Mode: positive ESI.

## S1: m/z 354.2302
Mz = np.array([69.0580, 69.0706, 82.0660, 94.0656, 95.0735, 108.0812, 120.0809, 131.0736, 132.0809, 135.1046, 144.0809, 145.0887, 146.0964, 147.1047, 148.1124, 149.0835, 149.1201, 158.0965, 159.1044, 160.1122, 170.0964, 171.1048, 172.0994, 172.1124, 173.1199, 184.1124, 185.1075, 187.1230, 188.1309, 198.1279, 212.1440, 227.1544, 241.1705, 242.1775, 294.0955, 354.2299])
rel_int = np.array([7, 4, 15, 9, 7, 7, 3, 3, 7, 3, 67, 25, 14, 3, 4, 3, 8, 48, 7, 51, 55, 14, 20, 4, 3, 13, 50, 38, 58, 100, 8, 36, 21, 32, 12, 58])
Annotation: By mass alone: 160.1122 C11H14N+, 146.0964 C10H12N+, 144.0809 C10H10N+, 132.0809 C9H10N+, 108.0812 C7H10N+, 94.0656 C6H8N+. Collision energy 27.5.

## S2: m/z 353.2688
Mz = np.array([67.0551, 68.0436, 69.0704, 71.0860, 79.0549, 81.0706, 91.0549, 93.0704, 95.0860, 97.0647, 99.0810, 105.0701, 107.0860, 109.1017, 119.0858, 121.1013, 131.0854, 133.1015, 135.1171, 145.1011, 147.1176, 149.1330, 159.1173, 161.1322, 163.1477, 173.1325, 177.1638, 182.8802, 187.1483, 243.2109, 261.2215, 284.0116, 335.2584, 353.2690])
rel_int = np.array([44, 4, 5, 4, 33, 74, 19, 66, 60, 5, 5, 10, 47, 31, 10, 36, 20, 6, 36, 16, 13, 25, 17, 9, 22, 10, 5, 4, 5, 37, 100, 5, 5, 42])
ion = ["C5H7+", "", "C5H9+", "C5H11+", "C6H7+", "C6H9+", "C7H7+", "C7H9+", "C7H11+", "C6H9O+", "C6H11O+", "C8H9+", "C8H11+", "C8H13+", "C9H11+", "C9H13+", "C10H11+", "C10H13+", "C10H15+", "C11H13+", "C11H15+", "C11H17+", "C12H15+", "C12H17+", "C12H19+", "C13H17+", "C13H21+", "", "C14H19+", "C18H27+", "C18H29O+", "", "C21H35O3+", "precursor"]
Annotation: Tentatively the lipid MG 18:3 (C21H36O4, [M+H]+). (p = 0.57). Collision energy 27.5.

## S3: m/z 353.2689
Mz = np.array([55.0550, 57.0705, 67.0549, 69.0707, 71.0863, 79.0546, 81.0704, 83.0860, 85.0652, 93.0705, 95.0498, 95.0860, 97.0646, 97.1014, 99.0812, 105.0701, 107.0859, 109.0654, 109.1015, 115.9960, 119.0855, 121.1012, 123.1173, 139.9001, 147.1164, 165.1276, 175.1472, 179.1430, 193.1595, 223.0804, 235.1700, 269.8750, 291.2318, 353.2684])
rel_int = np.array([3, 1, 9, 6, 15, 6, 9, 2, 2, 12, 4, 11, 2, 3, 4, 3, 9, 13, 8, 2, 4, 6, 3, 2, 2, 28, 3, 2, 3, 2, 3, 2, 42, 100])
ion = ["C4H7+", "", "C5H7+", "C5H9+", "C5H11+", "C6H7+", "C6H9+", "C6H11+", "C5H9O+", "C7H9+", "C6H7O+", "C7H11+", "C6H9O+", "C7H13+", "C6H11O+", "C8H9+", "C8H11+", "C7H9O+", "C8H13+", "", "C9H11+", "C9H13+", "C9H15+", "", "C11H15+", "C11H17O+", "", "C12H19O+", "C13H21O+", "", "C15H23O2+", "", "C19H31O2+", "precursor"]
Annotation: Ion C21H37O4+, likely [M+H]+ of C21H36O4; structure open. Likely class: Fatty Acyls. (p = 0.86). Collision energy 27.5.
Candidates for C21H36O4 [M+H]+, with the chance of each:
  CCCCCc1cc(C)c(CCCCCCCCC(=O)OCCO)o1 (in silico) (0.10)
  CCCCc1oc(CCCCCCCCC(=O)OCCO)c(C)c1C (in silico) (0.03)
  other (0.87)

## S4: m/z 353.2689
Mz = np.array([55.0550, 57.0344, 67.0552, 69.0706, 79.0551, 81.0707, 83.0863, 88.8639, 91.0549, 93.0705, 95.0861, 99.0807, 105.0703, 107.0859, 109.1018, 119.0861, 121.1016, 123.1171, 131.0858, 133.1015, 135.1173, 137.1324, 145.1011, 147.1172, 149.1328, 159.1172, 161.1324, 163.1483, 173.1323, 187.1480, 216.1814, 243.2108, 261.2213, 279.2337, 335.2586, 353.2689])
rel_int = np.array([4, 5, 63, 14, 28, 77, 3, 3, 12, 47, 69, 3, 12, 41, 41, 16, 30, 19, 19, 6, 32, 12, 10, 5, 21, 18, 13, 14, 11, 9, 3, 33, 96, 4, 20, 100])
ion = ["C4H7+", "C3H5O+", "C5H7+", "C5H9+", "C6H7+", "C6H9+", "", "", "C7H7+", "C7H9+", "C7H11+", "", "C8H9+", "C8H11+", "C8H13+", "C9H11+", "C9H13+", "C9H15+", "C10H11+", "C10H13+", "C10H15+", "C10H17+", "C11H13+", "C11H15+", "C11H17+", "C12H15+", "C12H17+", "C12H19+", "C13H17+", "C14H19+", "", "C18H27+", "C18H29O+", "", "C21H35O3+", "precursor"]
Annotation: Tentatively the lipid MG 18:3 (C21H36O4, [M+H]+). (p = 0.57). Collision energy 27.5.

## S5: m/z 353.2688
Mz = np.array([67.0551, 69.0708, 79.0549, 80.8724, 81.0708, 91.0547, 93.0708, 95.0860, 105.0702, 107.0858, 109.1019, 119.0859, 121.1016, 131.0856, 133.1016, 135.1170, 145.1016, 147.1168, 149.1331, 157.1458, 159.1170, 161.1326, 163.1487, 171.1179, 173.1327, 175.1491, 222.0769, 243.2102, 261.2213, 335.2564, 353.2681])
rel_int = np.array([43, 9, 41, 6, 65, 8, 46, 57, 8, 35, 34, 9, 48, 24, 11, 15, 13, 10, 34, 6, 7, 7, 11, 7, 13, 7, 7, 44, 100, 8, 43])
ion = ["C5H7+", "C5H9+", "C6H7+", "", "C6H9+", "C7H7+", "C7H9+", "C7H11+", "C8H9+", "C8H11+", "C8H13+", "C9H11+", "C9H13+", "C10H11+", "C10H13+", "C10H15+", "C11H13+", "C11H15+", "C11H17+", "", "C12H15+", "C12H17+", "C12H19+", "C13H15+", "C13H17+", "C13H19+", "", "C18H27+", "C18H29O+", "", "precursor"]
Annotation: Tentatively the lipid MG 18:3 (C21H36O4, [M+H]+). (p = 0.57). Collision energy 27.5.

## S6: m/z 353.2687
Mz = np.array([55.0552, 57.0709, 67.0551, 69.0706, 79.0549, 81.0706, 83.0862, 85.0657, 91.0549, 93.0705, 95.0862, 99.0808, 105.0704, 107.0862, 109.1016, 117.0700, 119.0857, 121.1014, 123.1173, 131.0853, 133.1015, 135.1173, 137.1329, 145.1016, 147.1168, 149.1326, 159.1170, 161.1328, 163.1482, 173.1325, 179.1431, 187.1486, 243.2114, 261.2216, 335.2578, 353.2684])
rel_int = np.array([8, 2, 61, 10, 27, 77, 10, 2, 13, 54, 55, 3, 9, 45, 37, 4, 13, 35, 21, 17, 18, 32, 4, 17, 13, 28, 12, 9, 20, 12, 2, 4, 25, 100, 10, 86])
ion = ["C4H7+", "", "C5H7+", "C5H9+", "C6H7+", "C6H9+", "C6H11+", "", "C7H7+", "C7H9+", "C7H11+", "", "C8H9+", "C8H11+", "C8H13+", "", "C9H11+", "C9H13+", "C9H15+", "C10H11+", "C10H13+", "C10H15+", "C10H17+", "C11H13+", "C11H15+", "C11H17+", "C12H15+", "C12H17+", "C12H19+", "C13H17+", "", "C14H19+", "C18H27+", "C18H29O+", "C21H35O3+", "precursor"]
Annotation: Tentatively the lipid MG 18:3 (C21H36O4, [M+H]+). (p = 0.57). Collision energy 27.5.

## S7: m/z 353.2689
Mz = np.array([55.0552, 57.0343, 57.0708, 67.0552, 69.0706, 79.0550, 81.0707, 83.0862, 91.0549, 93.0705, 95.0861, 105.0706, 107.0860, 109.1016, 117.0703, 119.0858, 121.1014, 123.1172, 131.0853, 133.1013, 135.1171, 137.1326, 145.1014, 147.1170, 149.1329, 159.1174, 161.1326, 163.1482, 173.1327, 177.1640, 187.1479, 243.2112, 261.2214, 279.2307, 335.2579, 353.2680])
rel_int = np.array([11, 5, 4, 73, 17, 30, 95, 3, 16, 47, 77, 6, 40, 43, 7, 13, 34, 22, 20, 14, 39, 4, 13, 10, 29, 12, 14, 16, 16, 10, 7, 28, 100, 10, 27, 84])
ion = ["C4H7+", "C3H5O+", "", "C5H7+", "C5H9+", "C6H7+", "C6H9+", "", "C7H7+", "C7H9+", "C7H11+", "C8H9+", "C8H11+", "C8H13+", "C9H9+", "C9H11+", "C9H13+", "C9H15+", "C10H11+", "C10H13+", "C10H15+", "C10H17+", "C11H13+", "C11H15+", "C11H17+", "C12H15+", "C12H17+", "C12H19+", "C13H17+", "C13H21+", "C14H19+", "C18H27+", "C18H29O+", "", "C21H35O3+", "precursor"]
Annotation: Tentatively the lipid MG 18:3 (C21H36O4, [M+H]+). (p = 0.57). Collision energy 27.5.

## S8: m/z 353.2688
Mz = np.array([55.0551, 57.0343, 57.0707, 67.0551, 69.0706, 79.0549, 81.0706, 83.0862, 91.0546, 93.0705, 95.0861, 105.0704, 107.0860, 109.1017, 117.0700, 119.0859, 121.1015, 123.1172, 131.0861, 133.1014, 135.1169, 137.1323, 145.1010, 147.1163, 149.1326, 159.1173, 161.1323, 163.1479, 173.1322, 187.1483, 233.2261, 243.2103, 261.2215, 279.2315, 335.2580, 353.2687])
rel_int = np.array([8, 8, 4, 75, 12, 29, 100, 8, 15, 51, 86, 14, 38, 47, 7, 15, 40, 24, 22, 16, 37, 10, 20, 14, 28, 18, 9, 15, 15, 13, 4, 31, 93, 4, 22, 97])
ion = ["C4H7+", "C3H5O+", "C4H9+", "C5H7+", "C5H9+", "C6H7+", "C6H9+", "C6H11+", "C7H7+", "C7H9+", "C7H11+", "C8H9+", "C8H11+", "C8H13+", "C9H9+", "C9H11+", "C9H13+", "C9H15+", "C10H11+", "C10H13+", "C10H15+", "C10H17+", "C11H13+", "C11H15+", "C11H17+", "C12H15+", "C12H17+", "C12H19+", "C13H17+", "C14H19+", "", "C18H27+", "C18H29O+", "", "C21H35O3+", "precursor"]
Annotation: Tentatively the lipid MG 18:3 (C21H36O4, [M+H]+). (p = 0.57). Collision energy 27.5.

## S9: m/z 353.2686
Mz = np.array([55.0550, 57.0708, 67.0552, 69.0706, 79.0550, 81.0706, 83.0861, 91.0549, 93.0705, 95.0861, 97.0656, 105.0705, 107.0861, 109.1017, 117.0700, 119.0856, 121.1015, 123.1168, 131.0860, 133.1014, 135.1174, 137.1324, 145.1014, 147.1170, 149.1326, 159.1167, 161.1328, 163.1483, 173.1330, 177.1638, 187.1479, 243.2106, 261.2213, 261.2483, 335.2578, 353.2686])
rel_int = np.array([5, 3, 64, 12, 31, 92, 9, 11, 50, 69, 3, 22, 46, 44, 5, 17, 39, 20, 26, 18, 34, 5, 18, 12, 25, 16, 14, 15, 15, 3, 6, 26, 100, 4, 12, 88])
ion = ["C4H7+", "", "C5H7+", "C5H9+", "C6H7+", "C6H9+", "C6H11+", "C7H7+", "C7H9+", "C7H11+", "", "C8H9+", "C8H11+", "C8H13+", "C9H9+", "C9H11+", "C9H13+", "C9H15+", "C10H11+", "C10H13+", "C10H15+", "C10H17+", "C11H13+", "C11H15+", "C11H17+", "C12H15+", "C12H17+", "C12H19+", "C13H17+", "", "C14H19+", "C18H27+", "C18H29O+", "", "C21H35O3+", "precursor"]
Annotation: Tentatively the lipid MG 18:3 (C21H36O4, [M+H]+). (p = 0.57). Collision energy 27.5.

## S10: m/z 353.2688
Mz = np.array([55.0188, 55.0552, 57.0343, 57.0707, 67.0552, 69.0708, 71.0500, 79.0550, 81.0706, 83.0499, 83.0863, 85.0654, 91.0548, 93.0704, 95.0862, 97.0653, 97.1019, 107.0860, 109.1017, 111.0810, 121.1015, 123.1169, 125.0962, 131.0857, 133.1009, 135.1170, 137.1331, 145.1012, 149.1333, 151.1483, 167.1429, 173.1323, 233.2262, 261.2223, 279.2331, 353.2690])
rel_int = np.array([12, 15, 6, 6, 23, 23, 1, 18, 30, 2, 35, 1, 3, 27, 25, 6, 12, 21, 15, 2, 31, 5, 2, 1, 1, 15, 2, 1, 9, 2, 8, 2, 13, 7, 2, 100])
ion = ["C3H3O+", "C4H7+", "C3H5O+", "C4H9+", "C5H7+", "C5H9+", "", "C6H7+", "C6H9+", "C5H7O+", "C6H11+", "", "C7H7+", "C7H9+", "C7H11+", "C6H9O+", "C7H13+", "C8H11+", "C8H13+", "C7H11O+", "C9H13+", "C9H15+", "C8H13O+", "", "", "C10H15+", "C10H17+", "", "C11H17+", "C11H19+", "C11H19O+", "C13H17+", "C17H29+", "C18H29O+", "C18H31O2+", "precursor"]
Annotation: Tentatively the lipid MG 18:2;O (C21H38O5, [M+H-H2O]+). (p = 0.68). Collision energy 27.5.

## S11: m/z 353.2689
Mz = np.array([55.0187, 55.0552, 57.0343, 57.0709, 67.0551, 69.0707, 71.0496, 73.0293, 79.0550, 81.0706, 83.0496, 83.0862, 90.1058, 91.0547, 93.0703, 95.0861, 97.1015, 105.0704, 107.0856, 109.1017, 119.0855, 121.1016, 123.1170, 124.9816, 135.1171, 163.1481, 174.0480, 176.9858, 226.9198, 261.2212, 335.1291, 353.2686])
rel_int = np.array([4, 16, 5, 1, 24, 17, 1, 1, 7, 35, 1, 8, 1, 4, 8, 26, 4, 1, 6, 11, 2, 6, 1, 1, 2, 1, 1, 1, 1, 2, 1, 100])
ion = ["C3H3O+", "C4H7+", "C3H5O+", "", "C5H7+", "C5H9+", "", "", "C6H7+", "C6H9+", "", "C6H11+", "", "C7H7+", "C7H9+", "C7H11+", "C7H13+", "", "C8H11+", "C8H13+", "C9H11+", "C9H13+", "", "", "C10H15+", "", "", "", "", "C18H29O+", "", "precursor"]
Annotation: Likely the lipid MG 18:3 (C21H36O4, [M+H]+). (p = 0.76). Collision energy 27.5.

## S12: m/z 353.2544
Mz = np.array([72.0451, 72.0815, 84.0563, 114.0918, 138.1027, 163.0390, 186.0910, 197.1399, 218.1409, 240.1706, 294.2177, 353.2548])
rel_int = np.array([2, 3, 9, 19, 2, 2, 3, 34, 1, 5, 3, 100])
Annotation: Formula candidates: C18H33N4O3+ 0.51. The first would be C18H32N4O3 as [M+H]+. If C18H33N4O3+: peaks explained: 294.2177 C16H28N3O2+, 240.1706 C12H22N3O2+, 197.1399 C9H17N4O+, 186.0910 C12H12NO+, 163.0390 C9H7O3+, 138.1027 C7H12N3+, 114.0918 C6H12NO+, 84.0563 C3H6N3+, 72.0815 C4H10N+, 72.0451 C3H6NO+. Collision energy 27.5.

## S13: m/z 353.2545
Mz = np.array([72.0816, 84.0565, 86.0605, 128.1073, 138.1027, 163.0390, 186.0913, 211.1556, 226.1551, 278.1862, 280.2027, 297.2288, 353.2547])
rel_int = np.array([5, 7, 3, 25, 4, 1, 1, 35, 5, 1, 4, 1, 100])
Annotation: Formula candidates: C18H33N4O3+ 0.51. The first would be C18H32N4O3 as [M+H]+. If C18H33N4O3+: main product ions: 280.2027 C15H26N3O2+, 226.1551 C11H20N3O2+, 211.1556 C10H19N4O+, 138.1027 C7H12N3+, 128.1073 C7H14NO+, 86.0605 C4H8NO+, 84.0565 C3H6N3+, 72.0816 C4H10N+. Collision energy 27.5.

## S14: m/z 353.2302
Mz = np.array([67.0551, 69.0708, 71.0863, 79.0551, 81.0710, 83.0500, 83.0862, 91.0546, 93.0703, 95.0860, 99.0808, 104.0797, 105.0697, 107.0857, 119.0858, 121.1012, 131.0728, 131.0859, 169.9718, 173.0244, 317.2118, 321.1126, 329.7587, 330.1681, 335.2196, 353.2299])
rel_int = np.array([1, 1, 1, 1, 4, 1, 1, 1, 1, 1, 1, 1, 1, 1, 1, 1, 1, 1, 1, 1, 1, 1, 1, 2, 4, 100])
ion = ["C5H7+", "C5H9+", "C5H11+", "C6H7+", "C6H9+", "C5H7O+", "C6H11+", "C7H7+", "C7H9+", "C7H11+", "C6H11O+", "", "C8H9+", "C8H11+", "C9H11+", "C9H13+", "", "C10H11+", "", "", "", "", "", "", "C18H32NaO4+", "precursor"]
Annotation: Tentative composition C18H34NaO5+. (p = 0.87). Collision energy 27.5.

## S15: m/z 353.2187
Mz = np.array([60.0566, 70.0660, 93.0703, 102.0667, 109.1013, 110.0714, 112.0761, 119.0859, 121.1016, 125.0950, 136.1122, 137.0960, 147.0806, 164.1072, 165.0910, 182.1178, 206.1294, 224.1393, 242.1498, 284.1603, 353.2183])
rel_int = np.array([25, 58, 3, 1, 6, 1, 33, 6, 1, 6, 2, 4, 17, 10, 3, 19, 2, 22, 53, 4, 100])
ion = ["", "C4H8N+", "C7H9+", "", "C8H13+", "", "C6H10NO+", "C9H11+", "", "", "", "C9H13O+", "C10H11O+", "C10H14NO+", "C10H13O2+", "C10H16NO2+", "", "C11H18N3O2+", "C11H20N3O3+", "C13H22N3O4+", "precursor"]
Annotation: Tentative composition C17H29N4O4+. (p = 0.58). Collision energy 27.5.

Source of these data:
Species named by the depositors: Selaginella moellendorffii
Acquired on: Q Exactive
Study: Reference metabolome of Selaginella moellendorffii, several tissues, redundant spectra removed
